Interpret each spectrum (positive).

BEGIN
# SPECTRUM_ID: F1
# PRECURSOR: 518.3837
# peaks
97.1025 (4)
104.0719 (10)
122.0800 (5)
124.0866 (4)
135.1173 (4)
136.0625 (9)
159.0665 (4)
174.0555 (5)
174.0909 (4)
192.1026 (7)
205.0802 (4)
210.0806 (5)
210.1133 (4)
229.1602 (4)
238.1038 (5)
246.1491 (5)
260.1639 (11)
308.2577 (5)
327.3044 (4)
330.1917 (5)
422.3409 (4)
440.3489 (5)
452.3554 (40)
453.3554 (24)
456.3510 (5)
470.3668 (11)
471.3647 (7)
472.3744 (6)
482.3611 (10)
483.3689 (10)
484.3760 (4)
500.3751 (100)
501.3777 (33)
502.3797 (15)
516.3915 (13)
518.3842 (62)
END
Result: Tentative composition C31H52NO5+. This scan alone may not settle the call. Observed at 8.6 min.
Annotated peaks: 518.3842 C31H52NO5+ (precursor); 500.3751 C31H50NO4+ loss of H2O; 483.3689 C31H49NO3+•; 482.3611 C31H48NO3+ loss of 2 H2O; 453.3554 C27H49O5+ loss of C4H3N; 422.3409 C29H44NO+ loss of C2H8O4; 308.2577 C19H34NO2+; 260.1639 C16H22NO2+; 246.1491 C15H20NO2+; 174.0909 C11H12NO+; 174.0555 C10H8NO2+; 135.1173 C10H15+; 122.0800 C4H12NO3+

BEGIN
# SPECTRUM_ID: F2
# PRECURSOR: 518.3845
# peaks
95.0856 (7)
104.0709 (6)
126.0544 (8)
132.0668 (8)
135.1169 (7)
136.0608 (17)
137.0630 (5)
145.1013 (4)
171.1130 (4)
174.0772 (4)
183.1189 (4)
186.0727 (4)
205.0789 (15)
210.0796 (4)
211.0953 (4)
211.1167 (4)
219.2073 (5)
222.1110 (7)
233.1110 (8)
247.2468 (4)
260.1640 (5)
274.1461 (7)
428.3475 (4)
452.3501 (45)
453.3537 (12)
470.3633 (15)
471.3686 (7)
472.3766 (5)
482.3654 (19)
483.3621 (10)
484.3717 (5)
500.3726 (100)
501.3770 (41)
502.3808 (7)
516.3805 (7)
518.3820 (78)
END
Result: Tentative composition C31H52NO5+. This scan alone may not settle the call. Observed at 8.6 min.
Annotated peaks: 500.3726 C31H50NO4+ loss of H2O; 472.3766 C30H50NO3+ loss of CH2O2; 470.3633 C30H48NO3+ loss of CH4O2; 452.3501 C30H46NO2+ loss of CH6O3; 260.1640 C16H22NO2+; 222.1110 C12H16NO3+; 211.0953 C11H15O4+; 136.0608 C4H10NO4+; 135.1169 C10H15+; 126.0544 C6H8NO2+; 104.0709 C4H10NO2+; 95.0856 C7H11+

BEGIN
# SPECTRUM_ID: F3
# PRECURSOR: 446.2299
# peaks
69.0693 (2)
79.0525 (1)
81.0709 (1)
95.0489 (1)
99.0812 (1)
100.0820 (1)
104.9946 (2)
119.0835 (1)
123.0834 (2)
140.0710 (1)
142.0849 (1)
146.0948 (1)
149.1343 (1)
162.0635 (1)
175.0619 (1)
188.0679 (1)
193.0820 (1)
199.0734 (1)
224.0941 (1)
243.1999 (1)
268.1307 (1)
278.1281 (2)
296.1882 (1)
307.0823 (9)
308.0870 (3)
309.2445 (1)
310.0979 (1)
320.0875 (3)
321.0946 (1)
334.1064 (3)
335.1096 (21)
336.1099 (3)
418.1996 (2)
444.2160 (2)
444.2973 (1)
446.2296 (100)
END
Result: Fragments with one fitting formula: 140.0710 C7H10NO2+, 69.0693 C5H9+. Observed at 8.6 min.

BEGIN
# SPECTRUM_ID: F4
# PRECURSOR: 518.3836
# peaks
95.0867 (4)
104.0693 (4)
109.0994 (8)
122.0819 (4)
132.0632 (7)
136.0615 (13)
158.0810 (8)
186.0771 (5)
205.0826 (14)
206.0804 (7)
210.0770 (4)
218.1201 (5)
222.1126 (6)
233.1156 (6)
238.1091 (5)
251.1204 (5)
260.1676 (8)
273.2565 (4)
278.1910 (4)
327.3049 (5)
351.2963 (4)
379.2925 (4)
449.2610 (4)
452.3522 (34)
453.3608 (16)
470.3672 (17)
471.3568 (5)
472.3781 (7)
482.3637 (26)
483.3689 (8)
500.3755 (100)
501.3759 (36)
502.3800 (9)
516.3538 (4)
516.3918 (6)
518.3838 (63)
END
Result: The ion is C31H52NO5+. This scan alone may not settle the call. Observed at 8.7 min.

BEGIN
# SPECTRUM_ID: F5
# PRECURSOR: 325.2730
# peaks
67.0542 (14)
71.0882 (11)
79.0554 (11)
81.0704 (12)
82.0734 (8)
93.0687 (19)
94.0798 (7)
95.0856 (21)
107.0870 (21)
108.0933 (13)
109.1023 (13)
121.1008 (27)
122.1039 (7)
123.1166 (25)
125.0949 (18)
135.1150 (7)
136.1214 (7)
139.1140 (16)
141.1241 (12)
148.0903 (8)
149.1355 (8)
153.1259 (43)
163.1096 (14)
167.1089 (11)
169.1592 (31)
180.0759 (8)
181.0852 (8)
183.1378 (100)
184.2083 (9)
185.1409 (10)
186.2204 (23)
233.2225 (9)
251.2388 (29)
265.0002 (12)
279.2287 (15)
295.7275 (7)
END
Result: Tentative composition C20H37O3+. Observed at 8.8 min.
Ranked candidates for C20H36O3 [M+H]+: labd-13Z-ene-9,15,16-triol, CC1CCC2C(C)(C)CCCC2(C)C1(O)CCC(=CCO)CO: 8%; 3,7,11,15-tetramethylhexadeca-2,10,14-triene-1,7,12-triol, CC(C)=CCC(O)C(C)=CCCC(C)(O)CCCC(C)=CCO: 4%; something else: 88%
Annotated peaks: 183.1378 C11H19O2+ loss of C9H18O; 169.1592 C11H21O+ loss of C9H16O2; 125.0949 C8H13O+; 123.1166 C9H15+; 121.1008 C9H13+; 95.0856 C7H11+; 93.0687 C7H9+; 81.0704 C6H9+; 67.0542 C5H7+

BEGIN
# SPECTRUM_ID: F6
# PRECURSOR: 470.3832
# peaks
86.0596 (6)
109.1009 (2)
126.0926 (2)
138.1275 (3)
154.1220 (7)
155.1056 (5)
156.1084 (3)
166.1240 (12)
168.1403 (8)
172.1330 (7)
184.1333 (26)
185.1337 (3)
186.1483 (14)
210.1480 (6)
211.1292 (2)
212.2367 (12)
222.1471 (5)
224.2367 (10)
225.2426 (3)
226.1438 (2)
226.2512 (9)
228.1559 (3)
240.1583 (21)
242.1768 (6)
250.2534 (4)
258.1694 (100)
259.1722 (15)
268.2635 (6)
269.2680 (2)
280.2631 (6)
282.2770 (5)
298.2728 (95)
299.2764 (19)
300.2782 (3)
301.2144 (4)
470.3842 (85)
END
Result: Formula candidates: C27H52NO5+ (score 0.68, explains 78%). If C27H52NO5+: fragments: 298.2728 C18H36NO2+, 282.2770 C18H36NO+, 280.2631 C18H34NO+, 268.2635 C17H34NO+, 258.1694 C13H24NO4+, 240.1583 C13H22NO3+, 226.2512 C15H32N+, 224.2367 C15H30N+, 222.1471 C13H20NO2+, 212.2367 C14H30N+, 210.1480 C12H20NO2+, 186.1483 C10H20NO2+, 184.1333 C10H18NO2+, 172.1330 C9H18NO2+, 155.1056 C9H15O2+, 154.1220 C9H16NO+, 86.0596 C4H8NO+. Observed at 8.8 min.

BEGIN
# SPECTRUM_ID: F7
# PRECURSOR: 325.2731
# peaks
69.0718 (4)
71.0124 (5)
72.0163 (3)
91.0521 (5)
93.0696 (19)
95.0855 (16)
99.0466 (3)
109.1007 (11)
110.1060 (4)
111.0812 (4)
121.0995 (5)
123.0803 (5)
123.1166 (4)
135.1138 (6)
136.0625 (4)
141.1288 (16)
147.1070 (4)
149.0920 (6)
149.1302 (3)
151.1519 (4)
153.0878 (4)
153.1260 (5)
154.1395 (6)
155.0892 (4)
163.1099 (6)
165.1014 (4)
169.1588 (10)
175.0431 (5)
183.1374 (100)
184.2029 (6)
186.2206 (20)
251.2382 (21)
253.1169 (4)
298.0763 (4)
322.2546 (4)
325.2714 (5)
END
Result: Tentative composition C20H37O3+. Observed at 8.8 min.
Annotated peaks: 325.2714 C20H37O3+ (precursor); 183.1374 C11H19O2+ loss of C9H18O; 169.1588 C11H21O+ loss of C9H16O2; 123.1166 C9H15+; 123.0803 C8H11O+; 109.1007 C8H13+; 95.0855 C7H11+; 93.0696 C7H9+; 71.0124 C3H3O2+

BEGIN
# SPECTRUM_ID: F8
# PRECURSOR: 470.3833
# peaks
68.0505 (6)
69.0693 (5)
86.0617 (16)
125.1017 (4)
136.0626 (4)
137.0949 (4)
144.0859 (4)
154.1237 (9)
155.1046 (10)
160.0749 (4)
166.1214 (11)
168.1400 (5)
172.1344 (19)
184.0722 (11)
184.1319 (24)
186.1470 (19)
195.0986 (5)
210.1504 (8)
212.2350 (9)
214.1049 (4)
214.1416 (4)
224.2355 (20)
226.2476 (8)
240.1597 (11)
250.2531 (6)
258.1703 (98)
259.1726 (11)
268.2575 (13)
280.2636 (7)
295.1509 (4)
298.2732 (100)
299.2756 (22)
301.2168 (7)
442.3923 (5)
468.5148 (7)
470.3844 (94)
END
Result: Formula candidates: C27H52NO5+ (score 0.70, explains 47%). If C27H52NO5+: assigned ions: 298.2732 C18H36NO2+, 280.2636 C18H34NO+, 258.1703 C13H24NO4+, 250.2531 C17H32N+, 240.1597 C13H22NO3+, 224.2355 C15H30N+, 184.1319 C10H18NO2+, 166.1214 C10H16NO+, 160.0749 C10H10NO+, 69.0693 C5H9+. Observed at 8.8 min.

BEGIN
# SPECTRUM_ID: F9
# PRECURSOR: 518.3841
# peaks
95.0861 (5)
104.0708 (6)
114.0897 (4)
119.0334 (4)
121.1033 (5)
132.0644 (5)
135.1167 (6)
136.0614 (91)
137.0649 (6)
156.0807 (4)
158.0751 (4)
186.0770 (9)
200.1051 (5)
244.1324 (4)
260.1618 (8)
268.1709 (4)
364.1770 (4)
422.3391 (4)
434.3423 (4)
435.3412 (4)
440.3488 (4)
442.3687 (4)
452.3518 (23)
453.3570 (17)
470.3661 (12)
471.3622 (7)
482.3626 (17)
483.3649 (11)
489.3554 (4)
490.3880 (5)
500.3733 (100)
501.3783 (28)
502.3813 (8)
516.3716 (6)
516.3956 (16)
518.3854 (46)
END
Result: Tentative composition C31H52NO5+. This scan alone may not settle the call. Observed at 8.8 min.

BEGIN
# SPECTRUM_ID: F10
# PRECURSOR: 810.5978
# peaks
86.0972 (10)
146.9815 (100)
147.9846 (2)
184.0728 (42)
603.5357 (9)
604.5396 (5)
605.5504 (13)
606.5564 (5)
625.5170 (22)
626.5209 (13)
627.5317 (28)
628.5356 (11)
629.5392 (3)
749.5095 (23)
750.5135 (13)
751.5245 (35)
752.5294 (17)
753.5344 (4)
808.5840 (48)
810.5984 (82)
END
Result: Tentative composition C46H85NO8P+. This scan alone may not settle the call. Observed at 9.0 min.

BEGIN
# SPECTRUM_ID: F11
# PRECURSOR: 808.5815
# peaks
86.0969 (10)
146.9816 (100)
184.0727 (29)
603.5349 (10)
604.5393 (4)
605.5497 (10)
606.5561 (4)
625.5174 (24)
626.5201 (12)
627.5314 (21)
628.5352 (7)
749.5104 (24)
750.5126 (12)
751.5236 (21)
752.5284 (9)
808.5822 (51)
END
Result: The ion is C44H84NNaO8P+. Observed at 9.1 min.
Annotated peaks: 808.5822 C44H84NNaO8P+ (precursor); 751.5236 C41H77NaO8P+ loss of C3H7N; 749.5104 C41H75NaO8P+ loss of C3H9N; 603.5349 C39H71O4+; 146.9816 C2H5NaO4P+; 86.0969 C5H12N+

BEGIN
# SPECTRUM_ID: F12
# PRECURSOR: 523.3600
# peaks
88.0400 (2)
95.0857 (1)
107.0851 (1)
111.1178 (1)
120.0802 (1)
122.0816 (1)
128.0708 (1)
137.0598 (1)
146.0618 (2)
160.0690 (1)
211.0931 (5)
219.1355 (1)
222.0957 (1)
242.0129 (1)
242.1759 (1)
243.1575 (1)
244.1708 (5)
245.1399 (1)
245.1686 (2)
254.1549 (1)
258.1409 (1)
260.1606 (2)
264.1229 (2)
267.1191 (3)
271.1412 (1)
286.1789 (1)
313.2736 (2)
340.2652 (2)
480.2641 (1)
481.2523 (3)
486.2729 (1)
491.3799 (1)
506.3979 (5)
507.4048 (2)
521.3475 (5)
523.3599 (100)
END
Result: Fragments with one fitting formula: 128.0708 C6H10NO2+, 122.0816 C4H12NO3+, 120.0802 C8H10N+, 107.0851 C8H11+, 95.0857 C7H11+, 88.0400 C3H6NO2+. Observed at 9.2 min.

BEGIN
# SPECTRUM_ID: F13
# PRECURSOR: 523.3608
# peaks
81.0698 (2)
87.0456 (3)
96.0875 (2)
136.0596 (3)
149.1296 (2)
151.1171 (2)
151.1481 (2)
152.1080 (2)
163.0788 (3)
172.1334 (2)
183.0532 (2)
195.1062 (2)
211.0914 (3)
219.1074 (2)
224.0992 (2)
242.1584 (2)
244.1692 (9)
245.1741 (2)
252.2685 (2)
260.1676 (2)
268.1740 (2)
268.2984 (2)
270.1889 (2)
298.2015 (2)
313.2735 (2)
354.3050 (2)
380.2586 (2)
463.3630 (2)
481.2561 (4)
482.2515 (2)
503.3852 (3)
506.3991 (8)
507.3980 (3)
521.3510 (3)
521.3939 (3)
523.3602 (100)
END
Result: Tentative composition C28H52NaO7+. This scan alone may not settle the call. Observed at 9.2 min.

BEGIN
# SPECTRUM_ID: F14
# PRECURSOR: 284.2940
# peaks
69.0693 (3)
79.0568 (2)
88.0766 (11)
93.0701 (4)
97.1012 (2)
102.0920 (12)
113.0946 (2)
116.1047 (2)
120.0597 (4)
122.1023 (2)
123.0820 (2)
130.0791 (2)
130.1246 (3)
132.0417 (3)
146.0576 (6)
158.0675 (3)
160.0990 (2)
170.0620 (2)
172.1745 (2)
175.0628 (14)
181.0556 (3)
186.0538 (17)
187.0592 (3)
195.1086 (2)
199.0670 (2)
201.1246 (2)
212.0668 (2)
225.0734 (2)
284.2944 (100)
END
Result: Likely formula C18H37NO ([M+H]+, ion C18H38NO+). Observed at 9.2 min.

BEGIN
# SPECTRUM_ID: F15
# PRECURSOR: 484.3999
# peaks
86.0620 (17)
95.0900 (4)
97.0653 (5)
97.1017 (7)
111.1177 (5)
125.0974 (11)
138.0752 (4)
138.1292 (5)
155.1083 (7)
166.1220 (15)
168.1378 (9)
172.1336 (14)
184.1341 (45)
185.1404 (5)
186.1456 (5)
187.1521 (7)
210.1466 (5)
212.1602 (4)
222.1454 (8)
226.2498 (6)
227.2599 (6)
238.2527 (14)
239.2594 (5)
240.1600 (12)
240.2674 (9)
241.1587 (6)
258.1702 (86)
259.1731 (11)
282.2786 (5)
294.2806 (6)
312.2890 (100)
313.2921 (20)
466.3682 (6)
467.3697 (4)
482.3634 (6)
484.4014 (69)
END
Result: Fragments with one fitting formula: 172.1336 C9H18NO2+, 97.1017 C7H13+, 97.0653 C6H9O+. Observed at 9.2 min.

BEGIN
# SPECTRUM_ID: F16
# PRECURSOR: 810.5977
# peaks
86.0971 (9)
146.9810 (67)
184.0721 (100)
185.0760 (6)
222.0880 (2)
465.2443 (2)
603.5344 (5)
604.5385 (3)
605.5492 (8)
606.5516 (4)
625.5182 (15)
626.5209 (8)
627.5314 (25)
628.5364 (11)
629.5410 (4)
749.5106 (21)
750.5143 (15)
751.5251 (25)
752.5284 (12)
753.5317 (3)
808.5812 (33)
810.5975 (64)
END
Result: Likely formula C46H84NO8P ([M+H]+, ion C46H85NO8P+). This scan alone may not settle the call. Observed at 9.2 min.
Annotated peaks: 810.5975 C46H85NO8P+ (precursor); 751.5251 C43H76O8P+ loss of C3H9N; 750.5143 C43H75O8P+•; 627.5314 C41H71O4+ loss of C5H14NO4P; 605.5492 C39H73O4+; 603.5344 C39H71O4+; 184.0721 C5H15NO4P+; 86.0971 C5H12N+

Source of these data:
Organism: Pseudomonas aeruginosa
Mass spectrometer: impact
Time: 72 h
Strain: PAO1
Setting: static 24-well plate, 37 C
Porcine gastric mucin % w/v: 0.5
Medium: Soothill artificial sputum medium
Data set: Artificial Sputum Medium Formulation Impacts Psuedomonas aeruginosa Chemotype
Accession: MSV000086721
